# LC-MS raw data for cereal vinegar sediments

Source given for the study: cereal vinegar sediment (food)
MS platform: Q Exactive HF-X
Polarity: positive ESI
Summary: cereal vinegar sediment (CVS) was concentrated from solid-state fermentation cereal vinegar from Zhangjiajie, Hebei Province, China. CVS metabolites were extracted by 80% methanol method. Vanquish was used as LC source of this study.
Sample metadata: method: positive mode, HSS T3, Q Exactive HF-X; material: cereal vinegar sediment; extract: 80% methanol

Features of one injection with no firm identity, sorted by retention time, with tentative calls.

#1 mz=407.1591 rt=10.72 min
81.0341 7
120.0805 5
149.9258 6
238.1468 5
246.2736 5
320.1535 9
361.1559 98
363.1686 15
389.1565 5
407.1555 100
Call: Precursor loses CH2O2 to 361.1559. Tentative formulas, best first: C23H23N2O5+ (60% of fragment height). Top candidate: [M+H]+ of C23H22N2O5. Assuming C23H23N2O5+: main product ions: 361.1559 C22H21N2O3+, 120.0805 C8H10N+, 81.0341 C5H5O+. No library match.

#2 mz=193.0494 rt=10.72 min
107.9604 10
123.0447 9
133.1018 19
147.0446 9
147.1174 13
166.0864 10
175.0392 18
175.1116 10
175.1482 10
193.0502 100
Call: Tentative composition C10H9O4+.

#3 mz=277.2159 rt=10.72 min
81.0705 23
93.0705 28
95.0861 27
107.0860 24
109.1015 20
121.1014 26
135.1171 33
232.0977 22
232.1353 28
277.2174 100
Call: By mass alone: 135.1171 C10H15+, 121.1014 C9H13+, 109.1015 C8H13+, 107.0860 C8H11+, 95.0861 C7H11+, 93.0705 C7H9+, 81.0705 C6H9+. No formula scored well. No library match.

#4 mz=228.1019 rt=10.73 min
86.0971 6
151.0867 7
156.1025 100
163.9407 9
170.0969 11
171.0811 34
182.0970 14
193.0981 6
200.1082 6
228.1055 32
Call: Tentative composition C14H14NO2+. Another ion of the same compound would help confirm this.

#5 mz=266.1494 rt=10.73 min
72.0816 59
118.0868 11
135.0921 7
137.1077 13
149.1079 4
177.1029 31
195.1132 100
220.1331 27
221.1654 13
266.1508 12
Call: Precursor loses C5H7NO3 to 137.1077. By mass alone: 137.1077 C8H13N2+, 135.0921 C8H11N2+, 118.0868 C5H12NO2+, 72.0816 C4H10N+. Tentative formulas, best first: C13H20N3O3+ (79% of fragment height). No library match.

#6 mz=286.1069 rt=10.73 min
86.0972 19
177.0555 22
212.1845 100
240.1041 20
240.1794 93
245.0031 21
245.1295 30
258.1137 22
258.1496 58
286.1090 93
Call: Tentative composition C16H16NO4+. Another ion of the same compound would help confirm this. Much of the strong signal is not assigned to this ion.

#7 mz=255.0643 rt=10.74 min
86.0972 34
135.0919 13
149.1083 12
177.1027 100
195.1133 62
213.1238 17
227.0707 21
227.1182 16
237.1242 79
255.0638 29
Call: Precursor loses CO to 227.0707. By mass alone: 135.0919 C8H11N2+, 86.0972 C5H12N+. Often a marker: 86.0972 (leucine or isoleucine immonium); isomers are possible. No formula scored well. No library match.

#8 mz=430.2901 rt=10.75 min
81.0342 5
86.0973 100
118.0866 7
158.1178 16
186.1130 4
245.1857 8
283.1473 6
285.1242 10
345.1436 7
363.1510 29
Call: Likely formula C21H39N3O6 ([M+H]+, ion C21H40N3O6+). Another ion of the same compound would help confirm this. Confidence 0.80.
Peak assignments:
- 81.0342 = C5H5O+
- 86.0973 = C5H12N+
- 118.0866 = C5H12NO2+
- 158.1178 = C8H16NO2+
- 186.1130 = C9H16NO3+

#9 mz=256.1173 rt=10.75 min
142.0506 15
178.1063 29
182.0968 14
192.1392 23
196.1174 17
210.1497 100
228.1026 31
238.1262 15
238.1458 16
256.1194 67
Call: Tentative composition C12H18NO5+. Another ion of the same compound would help confirm this.

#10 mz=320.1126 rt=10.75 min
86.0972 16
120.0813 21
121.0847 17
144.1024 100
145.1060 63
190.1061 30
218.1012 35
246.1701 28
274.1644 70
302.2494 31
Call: Tentative composition C16H18NO6+. Another ion of the same compound would help confirm this.

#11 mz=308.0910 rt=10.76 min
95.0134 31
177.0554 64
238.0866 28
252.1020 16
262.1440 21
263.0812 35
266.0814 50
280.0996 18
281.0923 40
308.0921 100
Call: Tentative composition C18H14NO4+. Confidence 0.72.
Peak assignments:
- 95.0134 = C5H3O2+
- 177.0554 = C10H9O3+
- 238.0866 = C15H12NO2+
- 252.1020 = C16H14NO2+
- 266.0814 = C16H12NO3+
- 308.0921 = C18H14NO4+ (precursor)

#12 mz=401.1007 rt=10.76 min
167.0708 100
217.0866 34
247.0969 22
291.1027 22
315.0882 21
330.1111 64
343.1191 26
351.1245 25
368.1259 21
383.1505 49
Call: Probably not a sample metabolite as such: calcium adduct ion, CaC18H21N2O6+. Confidence 0.60.

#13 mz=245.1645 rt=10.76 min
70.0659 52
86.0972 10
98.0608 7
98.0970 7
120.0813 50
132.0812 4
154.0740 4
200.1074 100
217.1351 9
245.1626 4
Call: Tentative composition C15H21N2O+. Confidence 0.84.
Peak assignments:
- 70.0659 = C4H8N+
- 86.0972 = C5H12N+
- 98.0608 = C5H8NO+
- 98.0970 = C6H12N+
- 120.0813 = C8H10N+
- 200.1074 = C13H14NO+
- 217.1351 = C13H17N2O+

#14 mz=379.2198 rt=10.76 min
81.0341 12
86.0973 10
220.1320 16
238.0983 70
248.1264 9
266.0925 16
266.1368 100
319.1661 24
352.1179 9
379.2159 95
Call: By mass alone: 86.0973 C5H12N+, 81.0341 C5H5O+. No formula scored well. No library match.

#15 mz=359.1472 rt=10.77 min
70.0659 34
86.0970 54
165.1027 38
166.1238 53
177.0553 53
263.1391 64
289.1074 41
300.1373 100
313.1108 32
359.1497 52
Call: By mass alone: 166.1238 C10H16NO+, 165.1027 C9H13N2O+, 86.0970 C5H12N+, 70.0659 C4H8N+. Often a marker: 86.0970 (leucine or isoleucine immonium), 70.0659 (proline immonium); isomers are possible. No formula scored well. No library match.

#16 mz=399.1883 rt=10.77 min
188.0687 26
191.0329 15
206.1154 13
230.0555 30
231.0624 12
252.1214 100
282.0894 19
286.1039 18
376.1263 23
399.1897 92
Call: No formula scored well. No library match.

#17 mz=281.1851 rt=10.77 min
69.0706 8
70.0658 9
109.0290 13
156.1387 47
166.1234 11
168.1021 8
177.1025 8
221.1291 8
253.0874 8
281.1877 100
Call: Tentative composition C15H25N2O3+. A better scan would help confirm this. Confidence 0.70.
Peak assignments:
- 69.0706 = C5H9+
- 70.0658 = C4H8N+
- 109.0290 = C6H5O2+
- 156.1387 = C9H18NO+
- 166.1234 = C10H16NO+
- 168.1021 = C9H14NO2+
- 177.1025 = C10H13N2O+
- 221.1291 = C12H17N2O2+
- 281.1877 = C15H25N2O3+ (precursor)

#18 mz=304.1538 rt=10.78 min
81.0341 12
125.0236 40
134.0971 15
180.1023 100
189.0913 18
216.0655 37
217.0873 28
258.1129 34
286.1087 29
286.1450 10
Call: Precursor loses H2O to 286.1450, C2H6O to 258.1129. By mass alone: 134.0971 C9H12N+, 125.0236 C6H5O3+, 81.0341 C5H5O+. No formula scored well. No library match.

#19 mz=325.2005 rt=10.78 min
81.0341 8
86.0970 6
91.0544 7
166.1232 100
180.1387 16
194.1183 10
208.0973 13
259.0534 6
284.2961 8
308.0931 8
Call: By mass alone: 166.1232 C10H16NO+, 91.0544 C7H7+, 86.0970 C5H12N+, 81.0341 C5H5O+. No formula scored well. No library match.

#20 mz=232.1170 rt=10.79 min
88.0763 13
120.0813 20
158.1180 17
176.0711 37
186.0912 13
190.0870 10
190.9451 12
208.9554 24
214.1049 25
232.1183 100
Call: Tentative composition C10H18NO5+. This spectrum alone may not be enough to confirm it.

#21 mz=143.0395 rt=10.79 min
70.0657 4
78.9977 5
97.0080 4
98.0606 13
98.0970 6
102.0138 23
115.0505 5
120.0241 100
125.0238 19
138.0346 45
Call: By mass alone: 98.0606 C5H8NO+. No formula scored well. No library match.

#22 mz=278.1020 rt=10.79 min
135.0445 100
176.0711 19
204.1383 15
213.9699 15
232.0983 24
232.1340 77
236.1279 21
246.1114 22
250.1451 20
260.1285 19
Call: Precursor loses CH2O2 to 232.0983. No formula scored well. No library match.

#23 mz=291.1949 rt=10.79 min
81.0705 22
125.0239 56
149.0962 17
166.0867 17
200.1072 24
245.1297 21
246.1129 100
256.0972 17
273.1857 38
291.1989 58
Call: Precursor loses H2O to 273.1857. By mass alone: 149.0962 C10H13O+, 125.0239 C6H5O3+, 81.0705 C6H9+. No formula scored well. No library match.

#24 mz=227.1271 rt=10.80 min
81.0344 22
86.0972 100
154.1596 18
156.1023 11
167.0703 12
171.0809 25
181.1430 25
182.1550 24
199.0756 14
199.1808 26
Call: By mass alone: 156.1023 C8H14NO2+, 86.0972 C5H12N+, 81.0344 C5H5O+. Often a marker: 86.0972 (leucine or isoleucine immonium); isomers are possible. No formula scored well. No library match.

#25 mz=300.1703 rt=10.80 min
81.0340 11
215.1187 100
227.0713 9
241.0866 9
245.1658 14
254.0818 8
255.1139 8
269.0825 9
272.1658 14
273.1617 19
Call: Precursor loses HCN to 273.1617. By mass alone: 81.0340 C5H5O+. Tentative formulas, best first: C17H22N3O2+ (46% of fragment height). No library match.

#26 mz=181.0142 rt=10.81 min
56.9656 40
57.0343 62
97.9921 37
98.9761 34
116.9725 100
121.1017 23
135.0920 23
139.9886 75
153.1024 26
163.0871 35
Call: No formula scored well. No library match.

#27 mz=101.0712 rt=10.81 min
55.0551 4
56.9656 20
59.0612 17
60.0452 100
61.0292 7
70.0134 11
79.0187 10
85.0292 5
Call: Tentative composition C4H9N2O+. Confidence 0.88.
Peak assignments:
- 59.0612 = C2H7N2+
- 60.0452 = C2H6NO+

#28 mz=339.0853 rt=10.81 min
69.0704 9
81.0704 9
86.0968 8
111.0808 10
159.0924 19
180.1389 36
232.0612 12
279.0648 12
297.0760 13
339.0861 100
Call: Precursor loses C2H2O to 297.0760, C2H4O2 to 279.0648. Tentative formulas, best first: C11H19N2O8S+ (78% of fragment height). Top candidate: [M+H]+ of C11H18N2O8S. Assuming C11H19N2O8S+: assigned ions: 297.0760 C9H17N2O7S+, 279.0648 C9H15N2O6S+, 180.1389 C11H18NO+, 159.0924 C10H11N2+, 111.0808 C7H11O+, 86.0968 C5H12N+, 81.0704 C6H9+, 69.0704 C5H9+. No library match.

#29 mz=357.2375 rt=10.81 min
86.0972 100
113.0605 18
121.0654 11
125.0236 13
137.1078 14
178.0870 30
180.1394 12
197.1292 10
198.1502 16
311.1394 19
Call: By mass alone: 137.1078 C8H13N2+, 125.0236 C6H5O3+, 121.0654 C8H9O+, 113.0605 C6H9O2+, 86.0972 C5H12N+. Often a marker: 86.0972 (leucine or isoleucine immonium); isomers are possible. Tentative formulas, best first: C18H33N2O5+ (79% of fragment height). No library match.

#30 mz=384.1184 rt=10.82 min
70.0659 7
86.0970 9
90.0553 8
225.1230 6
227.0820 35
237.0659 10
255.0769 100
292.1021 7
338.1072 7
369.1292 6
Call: Precursor loses C5H7NO3 to 255.0769. By mass alone: 90.0553 C3H8NO2+, 86.0970 C5H12N+, 70.0659 C4H8N+. No formula scored well. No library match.
